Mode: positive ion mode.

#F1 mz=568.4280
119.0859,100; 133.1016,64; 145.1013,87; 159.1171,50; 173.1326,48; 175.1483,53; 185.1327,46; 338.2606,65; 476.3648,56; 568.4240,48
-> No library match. Tentative formulas, best first: C36H59NO2P+ (score 0.13, explains 100%). Small ions: 173.1326 C13H17+, 159.1171 C12H15+, 145.1013 C11H13+, 133.1016 C10H13+, 119.0859 C9H11+. RT = 7.9 min

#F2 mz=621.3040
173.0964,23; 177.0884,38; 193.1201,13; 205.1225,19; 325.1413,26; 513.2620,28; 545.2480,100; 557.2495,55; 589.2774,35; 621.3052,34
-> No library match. Tentative formulas, best first: C27H51NaO12P+ (score 0.18, explains 100%). Losses from the precursor: CH4O to 589.2774. RT = 7.9 min

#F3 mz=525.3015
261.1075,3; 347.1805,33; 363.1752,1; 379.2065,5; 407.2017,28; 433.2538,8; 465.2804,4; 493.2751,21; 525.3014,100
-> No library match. Tentative formulas, best first: C23H45N2O11+ (score 0.34, explains 100%); C35H41O4+ (score 0.12, explains 93%). Losses from the precursor: CH4O to 493.2751, C2H4O2 to 465.2804. RT = 7.9 min

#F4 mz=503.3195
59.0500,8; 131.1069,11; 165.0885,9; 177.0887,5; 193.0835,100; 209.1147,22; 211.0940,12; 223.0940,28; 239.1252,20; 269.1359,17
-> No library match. Formula: undetermined. Small ions: 131.1069 C7H15O2+, 59.0500 C3H7O+. RT = 7.9 min

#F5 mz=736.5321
177.0885,27 C9H14NaO2+; 178.0934,6; 193.1197,21 C10H18NaO2+; 194.1238,5; 207.0991,7 C10H16NaO3+; 223.1304,33 C11H20NaO3+; 224.1338,12; 253.1404,8 C12H22NaO4+; 269.1728,6 C13H26NaO4+; 736.5323,100 C40H75NNaO9+ (precursor)
-> A weak lead: HexCer 34:2;O3, C40H75NO9, [M+Na]+. This ion alone may not settle the call. RT = 7.9 min

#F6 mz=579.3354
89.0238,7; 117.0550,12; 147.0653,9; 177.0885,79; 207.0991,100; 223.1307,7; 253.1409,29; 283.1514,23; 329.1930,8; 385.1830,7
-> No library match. Formula: undetermined. Small ions: 117.0550 C5H9O3+, 89.0238 C3H5O3+. RT = 7.9 min

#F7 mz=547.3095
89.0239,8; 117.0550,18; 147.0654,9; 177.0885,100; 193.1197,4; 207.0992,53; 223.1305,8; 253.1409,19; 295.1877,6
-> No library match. Formula: undetermined. Small ions: 117.0550 C5H9O3+, 89.0239 C3H5O3+. RT = 8.0 min

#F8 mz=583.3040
75.0448,6 C3H7O2+; 113.0002,100 CH6O4P+; 131.1070,9 C7H15O2+; 135.0807,49; 161.0963,18 C11H13O+; 169.0623,15 C5H14O4P+; 191.1069,13 C12H15O2+; 265.1800,71 C16H25O3+; 423.2335,19; 583.3069,22 C30H48O9P+ (precursor)
-> Ion C30H48O9P+, likely [M+H]+ of C30H47O9P; structure open. RT = 8.0 min.
Structure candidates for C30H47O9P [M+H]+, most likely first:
CCCCOCC(O)COc1ccc(C(C)(C)c2ccc(OCC(O)COP(=O)(OC)OCCCC)cc2)cc1 (in silico) 0.16
something else 0.84

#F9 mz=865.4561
187.0580,31 C6H12NaO5+; 279.0839,27 C12H16NaO6+; 349.1261,20 C16H22NaO7+; 448.1708,29 C21H29NaO9+•; 457.2214,15; 502.2169,23 C25H35NaO9+•; 531.2196,34 C26H36NaO10+; 566.2327,32 C26H39NaO12+•; 603.2785,100 C30H44NaO11+; 721.3415,61 C35H54NaO14+ (loss of C8H16O2)
-> Tentative composition C43H70NaO16+. RT = 8.0 min

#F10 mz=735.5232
59.0500,4 C3H7O+; 131.1069,5 C7H15O2+; 177.0885,78; 193.1199,71; 207.0991,24; 223.1304,100; 239.1617,7 C12H24NaO3+; 253.1409,24; 269.1722,14 C13H26NaO4+
-> Tentative composition C37H76NaO12+. This ion alone may not settle the call. RT = 8.0 min

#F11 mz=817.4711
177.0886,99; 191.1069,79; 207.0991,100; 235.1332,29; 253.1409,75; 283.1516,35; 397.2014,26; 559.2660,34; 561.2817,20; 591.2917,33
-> Tentative composition C40H74KO14+. This ion alone may not settle the call. Much of the strong signal is not assigned to this ion. RT = 8.0 min

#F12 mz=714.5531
233.2262,5 C17H29+; 245.2265,5 C18H29+; 250.2532,7 C17H32N+; 262.2530,100 C18H32N+; 272.2585,5 C16H34NO2+; 280.2634,9 C18H34NO+; 516.4777,22 C34H62NO2+ (loss of C6H14O7); 518.4935,5 C34H64NO2+ (loss of C6H12O7); 534.4886,13 C34H64NO3+ (loss of C6H12O6); 573.4875,10 C37H65O4+ (loss of C3H11NO5)
-> A weak lead: HexCer 34:2;O3, C40H75NO9, [M+H]+. RT = 8.0 min

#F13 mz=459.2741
135.0806,16; 173.0962,14 C12H13O+; 191.1067,100 C12H15O2+; 309.2061,6 C18H29O4+ (loss of C9H10O2); 323.1642,6
-> [M+H]+ of C27H38O6, probably CCCCOCCOCC(O)COc1ccc(C(C)(C)c2ccc(OCC3CO3)cc2)cc1. RT = 8.0 min.
Structure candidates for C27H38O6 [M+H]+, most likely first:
CCCCOCCOCC(O)COc1ccc(C(C)(C)c2ccc(OCC3CO3)cc2)cc1 0.71
something else 0.29

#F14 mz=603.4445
177.0885,100; 193.1198,28; 207.0991,23; 223.1304,28; 253.1408,17; 295.1879,20; 337.2346,14; 367.2455,10; 413.2874,13 C21H42NaO6+ (loss of C10H22O3); 455.3346,6 C24H48NaO6+ (loss of C7H16O3)
-> Ion C31H64NaO9+, likely [M+Na]+ of C31H64O9; structure open. This ion alone may not settle the call. RT = 8.1 min

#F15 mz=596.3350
98.9847,67 H4O4P+; 135.0808,6; 155.0469,20 C4H12O4P+; 173.0963,10 C12H13O+; 191.1069,100 C12H15O2+; 211.1094,12 C8H20O4P+; 361.1774,5 C17H30O6P+
-> Ion C31H51NO8P+, likely [M+NH4]+ of C31H47O8P; structure open. RT = 8.1 min

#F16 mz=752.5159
57.0708,35 C4H9+; 87.0447,25 C4H7O2+; 89.0603,100 C4H9O2+; 121.0650,11 C8H9O+; 131.0705,13 C6H11O3+; 133.0862,83 C6H13O3+; 165.0912,12; 177.1124,28 C8H17O4+; 233.1902,24 C16H25O+; 277.2165,48 C18H29O2+
-> [M+NH4]+ of C38H70O13, probably CC(C)(C)CC(C)(C)c1ccc(OCCOCCOCCOCCOCCOCCOCCOCCOCCOCCOCCOCCO)cc1. RT = 8.1 min.
Structure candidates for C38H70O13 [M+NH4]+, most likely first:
CC(C)(C)CC(C)(C)c1ccc(OCCOCCOCCOCCOCCOCCOCCOCCOCCOCCOCCOCCO)cc1 0.74
CCCCCCCCc1ccc(OCCOCCOCCOCCOCCOCCOCCOCCOCCOCCOCCOCCO)cc1 0.04
something else 0.22

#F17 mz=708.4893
57.0707,37 C4H9+; 87.0447,24 C4H7O2+; 89.0603,100 C4H9O2+; 121.0651,11 C8H9O+; 131.0704,11 C6H11O3+; 133.0861,90 C6H13O3+; 165.0912,15; 177.1124,30 C8H17O4+; 233.1901,28 C16H25O+; 277.2164,55 C18H29O2+
-> [M+NH4]+ of C36H66O12; best candidate, uncertain: Octoxynol-11, CC(C)(C)CC(C)(C)c1ccc(OCCOCCOCCOCCOCCOCCOCCOCCOCCOCCOCCO)cc1. RT = 8.1 min.
Structure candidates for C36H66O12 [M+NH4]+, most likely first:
Octoxynol-11, CC(C)(C)CC(C)(C)c1ccc(OCCOCCOCCOCCOCCOCCOCCOCCOCCOCCOCCO)cc1 0.57
CCCCCCCCc1ccc(OCCOCCOCCOCCOCCOCCOCCOCCOCCOCCOCCO)cc1 0.08
something else 0.35

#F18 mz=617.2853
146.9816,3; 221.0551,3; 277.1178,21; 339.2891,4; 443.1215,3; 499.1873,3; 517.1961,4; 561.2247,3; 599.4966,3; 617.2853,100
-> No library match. Formula: undetermined. Losses from the precursor: C4H8 to 561.2247. RT = 8.1 min

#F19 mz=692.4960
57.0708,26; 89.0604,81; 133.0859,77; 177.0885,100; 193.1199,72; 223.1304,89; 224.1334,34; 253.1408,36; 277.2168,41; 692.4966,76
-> Ion C36H70NO11+, likely [M+NH4]+ of C36H66O11; structure open. RT = 8.1 min

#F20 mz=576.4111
57.0707,39 C4H9+; 89.0603,100 C4H9O2+; 121.0651,21 C8H9O+; 133.0861,99 C6H13O3+; 165.0912,28; 177.1123,33 C8H17O4+; 233.1902,28 C16H25O+; 277.2164,64 C18H29O2+; 447.2590,21 C22H39O9+ (loss of C8H19N); 559.3848,31 C30H55O9+ (loss of NH3)
-> [M+NH4]+ of C30H54O9; best candidate, uncertain: Anapoe-X-114, CC(C)(C)CC(C)(C)c1ccc(OCCOCCOCCOCCOCCOCCOCCOCCO)cc1. RT = 8.2 min.
Structure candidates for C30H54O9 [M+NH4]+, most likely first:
Anapoe-X-114, CC(C)(C)CC(C)(C)c1ccc(OCCOCCOCCOCCOCCOCCOCCOCCO)cc1 0.54
CCCCCCCCc1ccc(OCCOCCOCCOCCOCCOCCOCCOCCO)cc1 0.11
something else 0.35

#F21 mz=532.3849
57.0707,39 C4H9+; 89.0603,95; 121.0651,26 C8H9O+; 133.0861,100; 165.0911,35; 177.1123,35; 233.1901,30 C16H25O+; 277.2164,62 C18H29O2+; 403.2329,44 C20H35O8+ (loss of C8H19N); 515.3585,43 C28H51O8+ (loss of NH3)
-> [M+NH4]+ of C28H50O8, probably CC(C)(C)CC(C)(C)c1ccc(OCCOCCOCCOCCOCCOCCOCCO)cc1. RT = 8.2 min.
Structure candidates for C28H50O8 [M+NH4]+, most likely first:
CC(C)(C)CC(C)(C)c1ccc(OCCOCCOCCOCCOCCOCCOCCO)cc1 0.79
something else 0.21

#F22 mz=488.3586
57.0708,35 C4H9+; 89.0603,83; 121.0650,32 C8H9O+; 133.0861,90; 165.0911,47; 177.1121,31; 209.1174,25 C12H17O3+; 277.2165,48; 359.2064,100 C18H31O7+ (loss of C8H19N); 471.3322,55 C26H47O7+ (loss of NH3)
-> [M+NH4]+ of C26H46O7, probably CC(C)(C)CC(C)(C)c1ccc(OCCOCCOCCOCCOCCOCCO)cc1. RT = 8.2 min.
Structure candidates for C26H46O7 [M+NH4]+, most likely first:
CC(C)(C)CC(C)(C)c1ccc(OCCOCCOCCOCCOCCOCCO)cc1 0.78
something else 0.22

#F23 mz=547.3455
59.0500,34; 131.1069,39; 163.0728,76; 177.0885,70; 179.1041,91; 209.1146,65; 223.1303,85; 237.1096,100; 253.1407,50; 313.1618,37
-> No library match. Formula: undetermined. Small ions: 131.1069 C7H15O2+, 59.0500 C3H7O+. RT = 8.2 min

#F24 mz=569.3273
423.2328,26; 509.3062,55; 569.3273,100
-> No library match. Tentative formulas, best first: C37H45O5+ (score 0.50, explains 97%); C25H49N2O12+ (score 0.23, explains 100%). Losses from the precursor: C2H4O2 to 509.3062. RT = 8.2 min

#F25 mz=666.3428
133.0650,14 C9H9O+; 135.0807,100; 161.0962,8 C11H13O+; 173.0963,30 C12H13O+; 191.1069,47 C12H15O2+; 209.1174,15 C12H17O3+; 232.1334,11 C14H18NO2+; 325.1800,20 C21H25O3+; 457.2371,8 C30H33O4+; 666.3431,85 C41H48NO7+ (precursor)
-> Tentative composition C41H48NO7+. RT = 8.3 min

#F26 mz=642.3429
133.0650,10 C9H9O+; 135.0806,69; 147.0806,6; 159.0807,4 C11H11O+; 161.0963,6 C11H13O+; 173.0963,11 C12H13O+; 191.1068,100 C12H15O2+; 325.1800,12 C21H25O3+; 475.2487,14 C30H35O5+ (loss of C9H13NO2)
-> [M+NH4]+ of C39H44O7, probably CC(C)(c1ccc(OCC(O)COc2ccc(C(C)(C)c3ccc(OCC4CO4)cc3)cc2)cc1)c1ccc(OCC2CO2)cc1. RT = 8.3 min.
Structure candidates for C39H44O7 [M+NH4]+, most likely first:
CC(C)(c1ccc(OCC(O)COc2ccc(C(C)(C)c3ccc(OCC4CO4)cc3)cc2)cc1)c1ccc(OCC2CO2)cc1 0.70
something else 0.30

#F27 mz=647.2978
165.0887,14; 177.0884,5 C9H14NaO2+; 181.1201,14 C9H18NaO2+; 193.1189,3; 223.1302,4 C11H20NaO3+; 335.2199,12 C18H32NaO4+; 335.2568,2; 391.2453,12; 559.3945,2; 647.2996,100 C39H44NaO7+ (precursor)
-> [M+Na]+ of C39H44O7; best candidate, uncertain: CC(C)(c1ccc(OCC(O)COc2ccc(C(C)(C)c3ccc(OCC4CO4)cc3)cc2)cc1)c1ccc(OCC2CO2)cc1. This ion alone may not settle the call. RT = 8.3 min

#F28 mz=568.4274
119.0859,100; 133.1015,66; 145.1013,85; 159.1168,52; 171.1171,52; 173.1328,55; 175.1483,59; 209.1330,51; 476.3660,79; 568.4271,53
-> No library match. Tentative formulas, best first: C36H59NO2P+ (score 0.14, explains 100%). Small ions: 173.1328 C13H17+, 171.1171 C13H15+, 159.1168 C12H15+, 145.1013 C11H13+, 133.1015 C10H13+, 119.0859 C9H11+. RT = 8.3 min

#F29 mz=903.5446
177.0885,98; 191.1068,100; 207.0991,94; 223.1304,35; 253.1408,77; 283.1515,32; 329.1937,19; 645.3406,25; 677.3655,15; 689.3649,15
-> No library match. Formula: undetermined. RT = 8.3 min

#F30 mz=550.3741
131.1069,6 C7H15O2+; 135.0807,30; 173.0964,11 C12H13O+; 253.1438,4 C14H21O4+; 265.1800,100 C16H25O3+; 309.2063,13 C18H29O4+
-> [M+NH4]+ of C31H48O7; best candidate, uncertain: CCCCOCCOCC(O)COc1ccc(C(C)(C)c2ccc(OCC(O)COCCCC)cc2)cc1. RT = 8.3 min.
Structure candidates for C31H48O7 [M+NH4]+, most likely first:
CCCCOCCOCC(O)COc1ccc(C(C)(C)c2ccc(OCC(O)COCCCC)cc2)cc1 0.65
CC(C)COCCOCC(O)COc1ccc(C(C)(C)c2ccc(OCC(O)COCC(C)C)cc2)cc1 (in silico) 0.03
something else 0.32

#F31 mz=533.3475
75.0448,7 C3H7O2+; 131.1069,13 C7H15O2+; 135.0806,64; 173.0963,16 C12H13O+; 175.1120,5 C12H15O+; 253.1435,5 C14H21O4+; 265.1800,100 C16H25O3+; 309.2061,11 C18H29O4+
-> [M+H]+ of C31H48O7, probably CCCCOCCOCC(O)COc1ccc(C(C)(C)c2ccc(OCC(O)COCCCC)cc2)cc1. RT = 8.3 min.
Structure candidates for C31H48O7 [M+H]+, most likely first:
CCCCOCCOCC(O)COc1ccc(C(C)(C)c2ccc(OCC(O)COCCCC)cc2)cc1 0.74
something else 0.26

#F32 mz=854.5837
71.0863,29 C5H11+; 85.1018,18 C6H13+; 87.0447,32 C4H7O2+; 89.0603,100 C4H9O2+; 131.0706,12 C6H11O3+; 133.0861,77 C6H13O3+; 175.0970,8 C8H15O4+; 177.1124,23 C8H17O4+; 247.2059,25 C17H27O+; 291.2320,36 C19H31O2+
-> [M+NH4]+ of C43H80O15; a weak lead is CCCCCCCCCc1ccc(OCCOCCOCCOCCOCCOCCOCCOCCOCCOCCOCCOCCOCCOCCO)cc1 or something close to it. RT = 8.4 min.
Structure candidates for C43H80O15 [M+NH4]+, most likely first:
CCCCCCCCCc1ccc(OCCOCCOCCOCCOCCOCCOCCOCCOCCOCCOCCOCCOCCOCCO)cc1 0.33
CCC(C)CCC(CC)c1ccc(OCCOCCOCCOCCOCCOCCOCCOCCOCCOCCOCCOCCOCCOCCO)cc1 0.06
CCCCCCC(C)(C)c1ccc(OCCOCCOCCOCCOCCOCCOCCOCCOCCOCCOCCOCCOCCOCCO)cc1 0.04
something else 0.57

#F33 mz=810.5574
57.0707,10 C4H9+; 71.0863,28 C5H11+; 85.1018,20 C6H13+; 87.0446,30 C4H7O2+; 89.0603,100 C4H9O2+; 131.0704,13 C6H11O3+; 133.0861,81 C6H13O3+; 177.1123,23 C8H17O4+; 247.2058,24 C17H27O+; 291.2320,36 C19H31O2+
-> [M+NH4]+ of C41H76O14; a weak lead is CCCCCCCCCc1ccc(OCCOCCOCCOCCOCCOCCOCCOCCOCCOCCOCCOCCOCCO)cc1 or something close to it. RT = 8.4 min.
Structure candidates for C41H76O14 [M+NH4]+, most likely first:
CCCCCCCCCc1ccc(OCCOCCOCCOCCOCCOCCOCCOCCOCCOCCOCCOCCOCCO)cc1 0.23
CCCCCCC(C)(C)c1ccc(OCCOCCOCCOCCOCCOCCOCCOCCOCCOCCOCCOCCOCCO)cc1 0.05
CCC(C)CCC(CC)c1ccc(OCCOCCOCCOCCOCCOCCOCCOCCOCCOCCOCCOCCOCCO)cc1 0.05
CCCCCC(C)(CC)c1ccc(OCCOCCOCCOCCOCCOCCOCCOCCOCCOCCOCCOCCOCCO)cc1 0.03
something else 0.64

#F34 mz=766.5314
57.0708,10 C4H9+; 71.0863,29 C5H11+; 85.1018,19 C6H13+; 87.0447,29 C4H7O2+; 89.0603,100 C4H9O2+; 131.0705,12 C6H11O3+; 133.0862,82 C6H13O3+; 177.1125,27 C8H17O4+; 247.2059,24 C17H27O+; 291.2321,39 C19H31O2+
-> [M+NH4]+ of C39H72O13; a weak lead is CCCCCCCCCc1ccc(OCCOCCOCCOCCOCCOCCOCCOCCOCCOCCOCCOCCO)cc1 or something close to it. RT = 8.4 min.
Structure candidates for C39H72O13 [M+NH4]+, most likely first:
CCCCCCCCCc1ccc(OCCOCCOCCOCCOCCOCCOCCOCCOCCOCCOCCOCCO)cc1 0.33
CCCCCCC(C)(C)c1ccc(OCCOCCOCCOCCOCCOCCOCCOCCOCCOCCOCCOCCO)cc1 0.04
something else 0.63

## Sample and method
Species: Penstemon hirsutus
MS platform: Orbitrap Fusion
Material: leaf
Setting: botanical garden, adult live plants
Study: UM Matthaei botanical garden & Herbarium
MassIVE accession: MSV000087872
